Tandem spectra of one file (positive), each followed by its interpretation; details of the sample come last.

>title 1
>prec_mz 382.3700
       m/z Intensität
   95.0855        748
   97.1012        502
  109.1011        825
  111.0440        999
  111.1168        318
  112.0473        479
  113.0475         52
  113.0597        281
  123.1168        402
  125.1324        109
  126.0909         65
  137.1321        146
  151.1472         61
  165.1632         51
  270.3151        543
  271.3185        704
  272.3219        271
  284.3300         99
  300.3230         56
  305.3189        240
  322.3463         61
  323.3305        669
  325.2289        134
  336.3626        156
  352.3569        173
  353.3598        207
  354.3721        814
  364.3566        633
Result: Small ions: 165.1632 C12H21+, 137.1321 C10H17+, 125.1324 C9H17+, 123.1168 C9H15+, 111.1168 C8H15+, 109.1011 C8H13+, 97.1012 C7H13+, 95.0855 C7H11+. Observed at 2497 s.

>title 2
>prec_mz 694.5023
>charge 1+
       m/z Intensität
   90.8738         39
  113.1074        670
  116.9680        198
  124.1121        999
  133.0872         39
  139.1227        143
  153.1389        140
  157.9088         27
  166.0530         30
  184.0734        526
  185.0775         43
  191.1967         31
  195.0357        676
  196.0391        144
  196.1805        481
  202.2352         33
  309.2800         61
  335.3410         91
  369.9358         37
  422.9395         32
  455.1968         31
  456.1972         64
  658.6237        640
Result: Small ions: 153.1389 C9H17N2+, 139.1227 C8H15N2+, 124.1121 C8H14N+, 113.1074 C6H13N2+. Observed at 2498 s.

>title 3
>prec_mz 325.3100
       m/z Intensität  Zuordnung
   95.0855        518   C7H11+
   97.0646        149   C6H9O+
   97.1013        773   C7H13+
  107.0855        126   C8H11+
  109.1012        518   C8H13+
  111.1167        775   C8H15+
  119.0489        126
  121.1013        288   C9H13+
  123.1166        488   C9H15+
  125.0956        279  C8H13O+
  125.1325        149   C9H17+
  135.1169        454  C10H15+
  137.1318        142  C10H17+
  139.1106        268  C9H15O+
  145.9783         91
  149.1320        337  C11H17+
  153.1290        154
  163.1488        308  C12H19+
  167.1427        177 C11H19O+
  177.1630        219  C13H21+
  181.1587        190 C12H21O+
  191.1798        154
  219.2130        141
  289.2885        754 C21H37+ loss of 2 H2O
  307.2987        999 C21H39O+ loss of H2O
  310.0860        119
Result: Likely formula C21H40O2 ([M+H]+, ion C21H41O2+). Class: Fatty Acyls. Estimated probability 0.92. Observed at 2505 s.

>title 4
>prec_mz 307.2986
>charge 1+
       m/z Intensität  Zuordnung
   95.0855         93   C7H11+
   97.0648         19   C6H9O+
   97.1012        110   C7H13+
   98.0965         21
  107.0854         19   C8H11+
  109.1012         96   C8H13+
  111.0804         13  C7H11O+
  111.1169         71   C8H15+
  121.1011         53   C9H13+
  123.1168         70   C9H15+
  125.1323         22   C9H17+
  135.1167         59  C10H15+
  137.1323         35  C10H17+
  138.1276         60
  149.1323         51  C11H17+
  151.1480         17  C11H19+
  153.1383         26
  163.1479         34  C12H19+
  165.1634         12  C12H21+
  177.1635         26  C13H21+
  178.1588         46
  191.1790         19  C14H23+
  205.1947         15  C15H25+
  219.2110         13 C16H27+ loss of C5H12O
  250.2274         30
  251.0466         20
  289.2887        203 C21H37+ loss of H2O
  307.2987        999 C21H39O+ precursor
Result: Ion formula C21H39O+; adduct and structure open. Estimated probability 1.00. Observed at 2506 s.

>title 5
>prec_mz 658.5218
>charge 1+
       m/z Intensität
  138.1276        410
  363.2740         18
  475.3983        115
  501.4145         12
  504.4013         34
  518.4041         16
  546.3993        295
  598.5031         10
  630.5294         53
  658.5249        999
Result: Reads as inorganic or metal-containing ion. A better scan would help confirm this. Estimated probability 0.78. Observed at 2508 s.

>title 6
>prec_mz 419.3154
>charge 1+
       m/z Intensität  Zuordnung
   95.0855         52   C7H11+
   97.1012         33
  109.1011         77   C8H13+
  111.1171         31
  121.1012         24
  123.1169         78   C9H15+
  135.0804         29
  149.0232        999  C8H5O3+
  149.0605         35
  149.1316         20
  151.1490         28
  163.0758         24
  167.0310         22
  181.0854         74 C10H13O3+
  326.3403         28
  360.8359         24
Result: Likely formula C26H42O4 ([M+H]+, ion C26H43O4+). Estimated probability 0.84. Observed at 2531 s.
Candidates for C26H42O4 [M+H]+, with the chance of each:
CCCCCCCCCCCCCCCC(=O)OC(Cc1ccccc1)C(=O)OC (in silico) (0.08)
2-(16-methylheptadecoxycarbonyl)benzoic acid, CC(C)CCCCCCCCCCCCCCCOC(=O)c1ccccc1C(=O)O (0.05)
none of these (0.87)

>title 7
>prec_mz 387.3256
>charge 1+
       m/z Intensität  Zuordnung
  135.0803         24
  149.0596         50  C9H9O2+
  173.0958        236 C12H13O+
  177.0907         44 C11H13O2+
  187.1115         34
  201.1271        990 C14H17O+
  219.1377         78 C14H19O2+
  243.1740         56 C17H23O+
  275.0830         22
  331.1461         44
  387.3255        999 C26H43O2+ precursor
Result: Ion formula probably C26H43O2+. Estimated probability 0.64. Observed at 2531 s.

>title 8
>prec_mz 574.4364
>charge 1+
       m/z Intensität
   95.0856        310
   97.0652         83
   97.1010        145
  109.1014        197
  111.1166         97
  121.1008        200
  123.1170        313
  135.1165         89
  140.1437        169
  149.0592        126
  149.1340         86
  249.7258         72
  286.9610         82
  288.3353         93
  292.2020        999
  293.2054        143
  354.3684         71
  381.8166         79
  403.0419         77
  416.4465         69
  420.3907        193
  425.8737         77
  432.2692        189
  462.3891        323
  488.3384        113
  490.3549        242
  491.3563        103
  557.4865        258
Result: Small ions: 140.1437 C9H18N+, 135.1165 C10H15+, 123.1170 C9H15+, 121.1008 C9H13+, 111.1166 C8H15+, 109.1014 C8H13+, 97.1010 C7H13+, 97.0652 C6H9O+, 95.0856 C7H11+. Observed at 2538 s.

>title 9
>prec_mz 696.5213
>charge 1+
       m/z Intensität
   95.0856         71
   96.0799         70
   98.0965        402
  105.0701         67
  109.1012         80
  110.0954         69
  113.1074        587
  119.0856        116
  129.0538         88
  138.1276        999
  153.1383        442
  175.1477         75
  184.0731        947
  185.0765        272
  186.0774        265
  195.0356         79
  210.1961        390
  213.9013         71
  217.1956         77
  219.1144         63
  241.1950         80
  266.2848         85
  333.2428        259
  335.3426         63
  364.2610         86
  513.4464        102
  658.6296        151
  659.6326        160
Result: Small ions: 153.1383 C9H17N2+, 138.1276 C9H16N+, 119.0856 C9H11+, 113.1074 C6H13N2+, 109.1012 C8H13+, 105.0701 C8H9+, 98.0965 C6H12N+, 95.0856 C7H11+. Observed at 2540 s.

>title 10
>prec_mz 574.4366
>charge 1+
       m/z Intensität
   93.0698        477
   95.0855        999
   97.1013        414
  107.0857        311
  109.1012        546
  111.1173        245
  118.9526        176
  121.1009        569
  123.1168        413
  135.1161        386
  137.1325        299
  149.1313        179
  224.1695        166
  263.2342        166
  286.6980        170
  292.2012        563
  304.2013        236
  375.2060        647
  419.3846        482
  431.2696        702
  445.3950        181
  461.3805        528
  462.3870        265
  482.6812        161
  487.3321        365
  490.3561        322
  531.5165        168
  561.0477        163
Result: Mass differences fit C5H7NO3 to 445.3950. Small ions: 137.1325 C10H17+, 135.1161 C10H15+, 123.1168 C9H15+, 121.1009 C9H13+, 111.1173 C8H15+, 109.1012 C8H13+, 107.0857 C8H11+, 97.1013 C7H13+, 95.0855 C7H11+, 93.0698 C7H9+. Observed at 2541 s.

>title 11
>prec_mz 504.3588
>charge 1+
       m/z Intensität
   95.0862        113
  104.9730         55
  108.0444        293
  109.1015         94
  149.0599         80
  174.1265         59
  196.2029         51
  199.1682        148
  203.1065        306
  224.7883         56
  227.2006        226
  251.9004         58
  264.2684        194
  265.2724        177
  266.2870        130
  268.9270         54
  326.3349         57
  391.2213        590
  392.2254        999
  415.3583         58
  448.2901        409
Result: Small ions: 109.1015 C8H13+, 95.0862 C7H11+. Observed at 2542 s.

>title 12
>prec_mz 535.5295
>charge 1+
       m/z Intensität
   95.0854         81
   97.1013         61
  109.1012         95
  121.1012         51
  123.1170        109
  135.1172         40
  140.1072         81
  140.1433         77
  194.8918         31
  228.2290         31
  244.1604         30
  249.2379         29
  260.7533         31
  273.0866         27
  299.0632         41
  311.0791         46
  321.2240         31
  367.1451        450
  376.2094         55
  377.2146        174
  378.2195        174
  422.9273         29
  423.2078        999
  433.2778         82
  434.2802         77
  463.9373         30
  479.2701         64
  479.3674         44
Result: Small ions: 140.1433 C9H18N+, 123.1170 C9H15+, 121.1012 C9H13+, 109.1012 C8H13+, 97.1013 C7H13+, 95.0854 C7H11+. Observed at 2543 s.

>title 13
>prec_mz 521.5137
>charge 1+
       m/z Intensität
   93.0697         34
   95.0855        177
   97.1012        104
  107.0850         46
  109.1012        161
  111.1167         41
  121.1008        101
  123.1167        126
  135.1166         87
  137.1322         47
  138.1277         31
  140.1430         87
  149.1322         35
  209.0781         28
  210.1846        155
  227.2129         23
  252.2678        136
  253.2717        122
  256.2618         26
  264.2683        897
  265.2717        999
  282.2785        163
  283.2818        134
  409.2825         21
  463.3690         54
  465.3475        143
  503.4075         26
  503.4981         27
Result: Small ions: 140.1430 C9H18N+, 135.1166 C10H15+, 123.1167 C9H15+, 121.1008 C9H13+, 109.1012 C8H13+, 97.1012 C7H13+, 95.0855 C7H11+. Observed at 2548 s.

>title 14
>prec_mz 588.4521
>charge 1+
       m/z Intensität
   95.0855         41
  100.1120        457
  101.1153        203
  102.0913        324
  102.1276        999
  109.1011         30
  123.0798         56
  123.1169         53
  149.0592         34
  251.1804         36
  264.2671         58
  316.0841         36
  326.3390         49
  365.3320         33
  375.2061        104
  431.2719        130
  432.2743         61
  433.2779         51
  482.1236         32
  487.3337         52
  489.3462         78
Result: Small ions: 123.1169 C9H15+, 102.1276 C6H16N+, 100.1120 C6H14N+. Observed at 2549 s.

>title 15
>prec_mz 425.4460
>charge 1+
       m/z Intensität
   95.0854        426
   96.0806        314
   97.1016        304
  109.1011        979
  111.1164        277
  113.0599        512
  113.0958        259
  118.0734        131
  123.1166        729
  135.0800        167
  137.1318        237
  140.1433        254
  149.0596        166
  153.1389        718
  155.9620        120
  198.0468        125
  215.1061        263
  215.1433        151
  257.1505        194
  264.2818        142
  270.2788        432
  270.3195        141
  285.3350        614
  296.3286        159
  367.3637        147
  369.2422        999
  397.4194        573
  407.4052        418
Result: Small ions: 153.1389 C9H17N2+, 140.1433 C9H18N+, 137.1318 C10H17+, 123.1166 C9H15+, 111.1164 C8H15+, 109.1011 C8H13+, 97.1016 C7H13+, 96.0806 C6H10N+, 95.0854 C7H11+. Observed at 2553 s.

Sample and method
Sample origin: Homo sapiens
Instrument: LTQ Orbitrap Velos
Study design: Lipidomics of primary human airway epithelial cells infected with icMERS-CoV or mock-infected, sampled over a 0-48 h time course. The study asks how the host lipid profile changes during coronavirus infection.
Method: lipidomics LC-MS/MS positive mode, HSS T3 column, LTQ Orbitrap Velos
Material: primary human airway epithelial cells
Treatment: mock infection
Time: 24 h
Title: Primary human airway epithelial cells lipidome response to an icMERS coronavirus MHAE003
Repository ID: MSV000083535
